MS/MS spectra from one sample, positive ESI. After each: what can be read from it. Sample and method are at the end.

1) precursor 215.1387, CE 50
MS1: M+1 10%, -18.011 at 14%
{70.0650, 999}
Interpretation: [M+H]+ of C10H18N2O3; probably H-Pro-Val-OH, CC(C)C(NC(=O)C1CCCN1)C(=O)O or a near isomer. Likely class: Carboxylic acids and derivatives. Retention time: 1068 s.
Candidates for C10H18N2O3 [M+H]+, with the chance of each: H-Pro-Val-OH, CC(C)C(NC(=O)C1CCCN1)C(=O)O, p=0.78 | not listed, p=0.22
Fragment ions: 70.0650 C4H8N+

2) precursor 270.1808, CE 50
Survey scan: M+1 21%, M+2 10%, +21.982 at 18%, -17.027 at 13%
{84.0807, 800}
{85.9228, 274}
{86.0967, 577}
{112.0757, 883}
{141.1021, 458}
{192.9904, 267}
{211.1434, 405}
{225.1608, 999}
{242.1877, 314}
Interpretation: The ion is C13H24N3O3+. Likely class: Carboxylic acids and derivatives. Retention time: 1068 s.
Fragment ions: 84.0807 C5H10N+ | 86.0967 C5H12N+ | 112.0757 C6H10NO+ | 141.1021 C7H13N2O+ | 211.1434 C11H19N2O2+ (loss of C2H5NO)

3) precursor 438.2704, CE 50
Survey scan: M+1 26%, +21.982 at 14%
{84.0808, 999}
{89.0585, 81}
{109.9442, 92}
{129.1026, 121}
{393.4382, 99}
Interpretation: Ion formula probably C21H36N5O5+. Retention time: 1068 s.
Candidates for C21H35N5O5 [M+H]+, with the chance of each: Lysyl-tyrosyl-lysine acetate, NCCCCC(N)C(=O)NC(Cc1ccc(O)cc1)C(=O)NC(CCCCN)C(=O)O, p=0.20 | Lys-Lys-Tyr, NCCCCC(N)C(=O)NC(CCCCN)C(=O)NC(Cc1ccc(O)cc1)C(=O)O, p=0.06 | not listed, p=0.74
Fragment ions: 84.0808 C5H10N+ | 129.1026 C6H13N2O+

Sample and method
MS platform: Thermo Orbitrap Exploris 240
This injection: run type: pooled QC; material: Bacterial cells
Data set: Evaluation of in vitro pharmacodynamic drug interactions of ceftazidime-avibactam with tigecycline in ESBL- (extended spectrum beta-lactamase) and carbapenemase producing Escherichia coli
